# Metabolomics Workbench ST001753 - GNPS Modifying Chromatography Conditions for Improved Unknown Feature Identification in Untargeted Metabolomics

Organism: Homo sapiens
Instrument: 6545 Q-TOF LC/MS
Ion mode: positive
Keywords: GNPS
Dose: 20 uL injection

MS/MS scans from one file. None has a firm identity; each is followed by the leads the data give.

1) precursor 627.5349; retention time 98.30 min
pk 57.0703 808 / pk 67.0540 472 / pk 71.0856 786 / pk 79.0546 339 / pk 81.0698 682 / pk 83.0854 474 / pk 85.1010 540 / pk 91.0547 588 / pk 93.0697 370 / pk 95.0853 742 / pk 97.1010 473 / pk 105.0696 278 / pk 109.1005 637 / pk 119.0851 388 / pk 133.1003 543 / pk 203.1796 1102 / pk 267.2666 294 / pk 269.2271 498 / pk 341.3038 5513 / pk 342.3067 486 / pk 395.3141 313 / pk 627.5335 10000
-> Ion formula probably C41H71O4+. Likely class: Glycerolipids.
Peaks:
  57.0703 C4H9+
  67.0540 C5H7+
  71.0856 C5H11+
  79.0546 C6H7+
  81.0698 C6H9+
  83.0854 C6H11+
  85.1010 C6H13+
  91.0547 C7H7+
  93.0697 C7H9+
  95.0853 C7H11+
  97.1010 C7H13+
  105.0696 C8H9+
  109.1005 C8H13+
  119.0851 C9H11+
  133.1003 C10H13+
  203.1796 C15H23+
  341.3038 C21H41O3+
  395.3141 C24H43O4+
  627.5335 C41H71O4+ (precursor)

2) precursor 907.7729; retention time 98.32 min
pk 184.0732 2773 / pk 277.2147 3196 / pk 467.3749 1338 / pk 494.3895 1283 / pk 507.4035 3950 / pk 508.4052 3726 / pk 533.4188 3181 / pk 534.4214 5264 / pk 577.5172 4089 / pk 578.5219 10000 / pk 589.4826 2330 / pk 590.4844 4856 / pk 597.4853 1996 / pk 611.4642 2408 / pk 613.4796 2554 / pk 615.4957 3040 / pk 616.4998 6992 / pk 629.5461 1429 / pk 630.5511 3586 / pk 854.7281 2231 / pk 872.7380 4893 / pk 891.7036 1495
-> Formula: undetermined. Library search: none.

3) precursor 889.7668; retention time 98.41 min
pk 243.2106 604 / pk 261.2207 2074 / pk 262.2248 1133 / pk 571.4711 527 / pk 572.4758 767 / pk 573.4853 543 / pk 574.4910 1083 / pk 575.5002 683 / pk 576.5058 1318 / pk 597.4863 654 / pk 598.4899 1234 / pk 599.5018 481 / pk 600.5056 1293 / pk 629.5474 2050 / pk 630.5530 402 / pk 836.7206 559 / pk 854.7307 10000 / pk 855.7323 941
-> The ion is C55H102NO7+. The selected precursor is its M+1 isotope peak.

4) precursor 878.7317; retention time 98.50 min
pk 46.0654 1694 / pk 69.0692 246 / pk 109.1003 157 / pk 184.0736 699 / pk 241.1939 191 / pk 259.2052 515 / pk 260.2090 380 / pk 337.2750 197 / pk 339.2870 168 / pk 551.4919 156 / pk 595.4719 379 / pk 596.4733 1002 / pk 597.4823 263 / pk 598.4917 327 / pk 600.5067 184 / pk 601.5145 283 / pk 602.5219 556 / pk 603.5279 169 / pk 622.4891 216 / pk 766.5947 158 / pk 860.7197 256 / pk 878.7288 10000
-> Losses from the precursor: H2O to 860.7197. Fragments with one fitting formula: 46.0654 C2H8N+. Formula: undetermined. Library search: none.

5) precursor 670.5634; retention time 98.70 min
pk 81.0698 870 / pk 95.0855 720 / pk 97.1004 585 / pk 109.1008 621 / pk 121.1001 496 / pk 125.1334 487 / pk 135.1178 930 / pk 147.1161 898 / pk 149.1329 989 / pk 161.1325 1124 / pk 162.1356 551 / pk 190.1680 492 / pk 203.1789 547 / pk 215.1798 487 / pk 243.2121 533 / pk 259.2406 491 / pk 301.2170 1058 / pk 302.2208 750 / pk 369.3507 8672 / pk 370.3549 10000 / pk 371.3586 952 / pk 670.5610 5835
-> Fragments with one fitting formula: 161.1325 C12H17+, 147.1161 C11H15+, 109.1008 C8H13+, 95.0855 C7H11+, 81.0698 C6H9+. Formula: undetermined. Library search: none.

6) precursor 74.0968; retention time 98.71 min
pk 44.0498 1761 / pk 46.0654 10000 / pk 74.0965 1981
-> The ion is C4H12N+. Likely class: Organonitrogen compounds.
Peaks:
  44.0498 C2H6N+ (loss of C2H6)
  46.0654 C2H8N+ (loss of C2H4)
  74.0965 C4H12N+ (precursor)

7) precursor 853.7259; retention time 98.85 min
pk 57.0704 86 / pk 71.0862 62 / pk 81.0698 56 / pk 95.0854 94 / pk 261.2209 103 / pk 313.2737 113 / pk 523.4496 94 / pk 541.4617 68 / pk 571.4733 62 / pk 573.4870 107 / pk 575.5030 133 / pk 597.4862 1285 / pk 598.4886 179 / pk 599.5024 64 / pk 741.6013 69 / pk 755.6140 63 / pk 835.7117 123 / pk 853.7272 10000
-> Fragments with one fitting formula: 95.0854 C7H11+, 57.0704 C4H9+. Formula: undetermined. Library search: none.

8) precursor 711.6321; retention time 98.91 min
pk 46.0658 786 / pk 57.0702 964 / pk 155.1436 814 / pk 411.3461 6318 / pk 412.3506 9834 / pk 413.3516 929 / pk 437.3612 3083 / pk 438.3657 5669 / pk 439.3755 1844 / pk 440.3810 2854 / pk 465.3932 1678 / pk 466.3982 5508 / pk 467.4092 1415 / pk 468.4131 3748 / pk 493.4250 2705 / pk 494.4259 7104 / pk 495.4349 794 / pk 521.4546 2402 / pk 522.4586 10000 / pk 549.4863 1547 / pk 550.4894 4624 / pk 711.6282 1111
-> Fragments with one fitting formula: 57.0702 C4H9+. Formula: undetermined. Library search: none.

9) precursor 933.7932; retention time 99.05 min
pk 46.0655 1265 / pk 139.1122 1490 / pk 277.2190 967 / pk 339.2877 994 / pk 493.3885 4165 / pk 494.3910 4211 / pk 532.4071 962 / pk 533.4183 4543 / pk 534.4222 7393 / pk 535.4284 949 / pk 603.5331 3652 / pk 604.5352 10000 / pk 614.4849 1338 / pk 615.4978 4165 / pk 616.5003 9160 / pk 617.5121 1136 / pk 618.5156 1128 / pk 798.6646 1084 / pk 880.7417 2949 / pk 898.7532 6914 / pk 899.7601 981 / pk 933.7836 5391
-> Losses from the precursor: H2O + NH3 to 898.7532. Fragments with one fitting formula: 46.0655 C2H8N+. Formula: undetermined. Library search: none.

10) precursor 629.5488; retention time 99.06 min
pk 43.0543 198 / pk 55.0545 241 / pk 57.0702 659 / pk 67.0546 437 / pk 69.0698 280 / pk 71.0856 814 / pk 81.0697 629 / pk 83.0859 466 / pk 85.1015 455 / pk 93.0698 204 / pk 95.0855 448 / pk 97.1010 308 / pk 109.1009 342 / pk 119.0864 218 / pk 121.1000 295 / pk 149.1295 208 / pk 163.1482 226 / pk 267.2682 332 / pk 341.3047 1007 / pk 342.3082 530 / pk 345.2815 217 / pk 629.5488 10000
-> Ion formula probably C41H73O4+.
Peaks:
  43.0543 C3H7+
  55.0545 C4H7+
  57.0702 C4H9+
  67.0546 C5H7+
  69.0698 C5H9+
  71.0856 C5H11+
  81.0697 C6H9+
  83.0859 C6H11+
  85.1015 C6H13+
  93.0698 C7H9+
  95.0855 C7H11+
  97.1010 C7H13+
  109.1009 C8H13+
  163.1482 C12H19+
  267.2682 C18H35O+
  341.3047 C21H41O3+
  629.5488 C41H73O4+ (precursor)

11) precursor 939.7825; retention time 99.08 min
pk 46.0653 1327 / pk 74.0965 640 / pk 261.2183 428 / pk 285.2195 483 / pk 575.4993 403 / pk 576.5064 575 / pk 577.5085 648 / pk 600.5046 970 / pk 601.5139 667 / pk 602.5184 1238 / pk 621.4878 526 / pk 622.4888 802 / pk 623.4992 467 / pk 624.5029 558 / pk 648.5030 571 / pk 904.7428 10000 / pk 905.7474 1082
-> Losses from the precursor: H2O + NH3 to 904.7428. Fragments with one fitting formula: 74.0965 C4H12N+, 46.0653 C2H8N+. Formula: undetermined. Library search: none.

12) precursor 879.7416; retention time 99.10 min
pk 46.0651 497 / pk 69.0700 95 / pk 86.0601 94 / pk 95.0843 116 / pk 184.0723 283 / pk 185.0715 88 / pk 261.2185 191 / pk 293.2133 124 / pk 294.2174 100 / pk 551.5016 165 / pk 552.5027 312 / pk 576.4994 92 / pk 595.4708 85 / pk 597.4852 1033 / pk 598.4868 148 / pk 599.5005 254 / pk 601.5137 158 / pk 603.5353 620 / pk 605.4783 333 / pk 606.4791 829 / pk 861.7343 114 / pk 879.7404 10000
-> Ion formula probably C57H99O6+.
Peaks:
  69.0700 C5H9+
  184.0723 C9H12O4+•
  551.5016 C35H67O4+
  595.4708 C39H63O4+
  597.4852 C39H65O4+
  599.5005 C39H67O4+
  603.5353 C39H71O4+
  605.4783 C37H65O6+
  861.7343 C57H97O5+ (loss of H2O)
  879.7404 C57H99O6+ (precursor)

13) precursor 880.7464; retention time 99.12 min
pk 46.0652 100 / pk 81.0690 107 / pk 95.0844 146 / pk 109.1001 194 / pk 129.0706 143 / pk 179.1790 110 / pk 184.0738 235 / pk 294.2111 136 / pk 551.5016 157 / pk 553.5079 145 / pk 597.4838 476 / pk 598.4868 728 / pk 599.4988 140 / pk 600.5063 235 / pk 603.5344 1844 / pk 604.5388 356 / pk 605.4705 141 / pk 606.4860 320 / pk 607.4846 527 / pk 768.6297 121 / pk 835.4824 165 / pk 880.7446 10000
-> Ion formula probably C57H99O6+. The selected precursor is its M+1 isotope peak.

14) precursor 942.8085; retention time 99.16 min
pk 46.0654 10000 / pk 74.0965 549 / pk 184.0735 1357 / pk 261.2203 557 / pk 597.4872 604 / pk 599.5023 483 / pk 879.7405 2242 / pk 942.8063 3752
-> Fragments with one fitting formula: 74.0965 C4H12N+, 46.0654 C2H8N+. Formula: undetermined. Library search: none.

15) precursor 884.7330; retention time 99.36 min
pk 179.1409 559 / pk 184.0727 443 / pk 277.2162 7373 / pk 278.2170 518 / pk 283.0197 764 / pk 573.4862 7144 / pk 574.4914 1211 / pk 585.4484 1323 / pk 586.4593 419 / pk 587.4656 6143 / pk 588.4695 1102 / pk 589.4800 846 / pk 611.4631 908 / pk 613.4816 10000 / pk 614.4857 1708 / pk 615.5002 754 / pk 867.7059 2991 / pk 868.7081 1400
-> Ion formula probably C55H98NO7+.
Peaks:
  277.2162 C18H29O2+
  573.4862 C37H65O4+
  585.4484 C37H61O5+
  587.4656 C37H63O5+
  589.4800 C37H65O5+
  613.4816 C39H65O5+
  867.7059 C55H95O7+ (loss of NH3)

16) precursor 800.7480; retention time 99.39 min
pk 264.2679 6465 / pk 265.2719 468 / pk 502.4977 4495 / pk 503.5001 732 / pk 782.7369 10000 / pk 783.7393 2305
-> Ion C52H98NO4+, likely [M+H]+ of C52H97NO4; structure open.
Peaks:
  264.2679 C18H34N+
  502.4977 C34H64NO+
  782.7369 C52H96NO3+ (loss of H2O)
Possible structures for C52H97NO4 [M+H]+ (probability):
  CCCCCC=CCC=CCCCCCCCC(=O)OCC(NC(=O)CCCCCCCCCCCCCCC)C(O)C=CCCCCCCCCCCCCC (in silico) 0.18
  not listed 0.82

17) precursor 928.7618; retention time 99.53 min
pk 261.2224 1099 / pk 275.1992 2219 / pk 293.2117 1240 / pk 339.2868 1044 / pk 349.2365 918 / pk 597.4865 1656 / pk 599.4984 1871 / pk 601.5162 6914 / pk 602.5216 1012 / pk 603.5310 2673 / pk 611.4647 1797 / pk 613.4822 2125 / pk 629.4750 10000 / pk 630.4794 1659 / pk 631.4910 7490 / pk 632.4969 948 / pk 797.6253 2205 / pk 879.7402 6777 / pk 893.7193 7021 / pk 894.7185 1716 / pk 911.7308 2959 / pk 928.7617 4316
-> Ion formula probably C57H102NO8+.
Peaks:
  275.1992 C18H27O2+
  293.2117 C18H29O3+
  349.2365 C21H33O4+
  597.4865 C39H65O4+
  601.5162 C39H69O4+
  611.4647 C39H63O5+
  613.4822 C39H65O5+
  629.4750 C39H65O6+
  631.4910 C39H67O6+
  797.6253 C50H85O7+
  893.7193 C57H97O7+ (loss of H2O + NH3)
  894.7185 C56H96NO7+ (loss of CH6O)
  911.7308 C57H99O8+ (loss of NH3)
  928.7617 C57H102NO8+ (precursor)

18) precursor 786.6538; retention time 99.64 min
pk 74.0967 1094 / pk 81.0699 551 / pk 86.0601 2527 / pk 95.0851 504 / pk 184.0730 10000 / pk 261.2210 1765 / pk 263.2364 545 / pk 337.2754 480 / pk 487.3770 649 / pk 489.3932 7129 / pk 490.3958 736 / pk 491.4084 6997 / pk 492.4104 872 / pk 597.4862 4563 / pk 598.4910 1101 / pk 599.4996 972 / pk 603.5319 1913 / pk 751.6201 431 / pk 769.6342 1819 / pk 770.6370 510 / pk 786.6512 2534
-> Fragments with one fitting formula: 95.0851 C7H11+, 86.0601 C4H8NO+, 81.0699 C6H9+, 74.0967 C4H12N+. Formula: undetermined. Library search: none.

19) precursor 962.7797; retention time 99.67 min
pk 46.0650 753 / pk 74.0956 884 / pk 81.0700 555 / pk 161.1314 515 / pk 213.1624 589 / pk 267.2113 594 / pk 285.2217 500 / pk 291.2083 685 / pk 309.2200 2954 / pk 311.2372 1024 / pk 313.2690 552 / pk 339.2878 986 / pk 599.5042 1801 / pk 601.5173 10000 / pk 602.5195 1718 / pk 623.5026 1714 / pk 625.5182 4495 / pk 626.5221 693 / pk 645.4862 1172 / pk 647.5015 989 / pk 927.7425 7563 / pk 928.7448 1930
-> Losses from the precursor: H2O + NH3 to 927.7425. Fragments with one fitting formula: 81.0700 C6H9+, 46.0650 C2H8N+. Formula: undetermined. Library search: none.

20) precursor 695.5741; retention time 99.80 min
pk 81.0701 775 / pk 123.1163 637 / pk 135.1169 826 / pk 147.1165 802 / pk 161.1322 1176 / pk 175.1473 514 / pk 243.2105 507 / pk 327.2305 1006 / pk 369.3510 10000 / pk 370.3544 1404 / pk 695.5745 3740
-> Fragments with one fitting formula: 161.1322 C12H17+, 147.1165 C11H15+, 135.1169 C10H15+, 123.1163 C9H15+, 81.0701 C6H9+. Formula candidates: C49H75O2+, score 0.15. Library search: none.

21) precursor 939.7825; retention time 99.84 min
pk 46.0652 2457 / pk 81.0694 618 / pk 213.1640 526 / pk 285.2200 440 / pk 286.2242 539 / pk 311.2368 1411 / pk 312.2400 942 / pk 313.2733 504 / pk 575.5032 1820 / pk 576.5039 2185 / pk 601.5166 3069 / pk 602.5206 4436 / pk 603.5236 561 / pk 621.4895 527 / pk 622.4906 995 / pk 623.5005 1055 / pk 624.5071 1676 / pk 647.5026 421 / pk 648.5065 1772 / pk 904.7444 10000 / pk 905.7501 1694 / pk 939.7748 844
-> Losses from the precursor: H2O + NH3 to 904.7444. Fragments with one fitting formula: 81.0694 C6H9+, 46.0652 C2H8N+. Formula: undetermined. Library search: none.

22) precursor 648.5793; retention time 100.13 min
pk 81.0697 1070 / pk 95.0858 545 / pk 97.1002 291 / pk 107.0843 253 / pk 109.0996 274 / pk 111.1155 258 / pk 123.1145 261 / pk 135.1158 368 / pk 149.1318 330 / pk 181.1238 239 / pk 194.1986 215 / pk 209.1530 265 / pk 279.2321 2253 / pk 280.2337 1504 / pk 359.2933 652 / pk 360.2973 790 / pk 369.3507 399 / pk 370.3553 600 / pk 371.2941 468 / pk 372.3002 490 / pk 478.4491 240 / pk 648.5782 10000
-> Tentatively the lipid CE 18:3 (C45H74O2, [M+H]+). The selected precursor is its M+1 isotope peak.
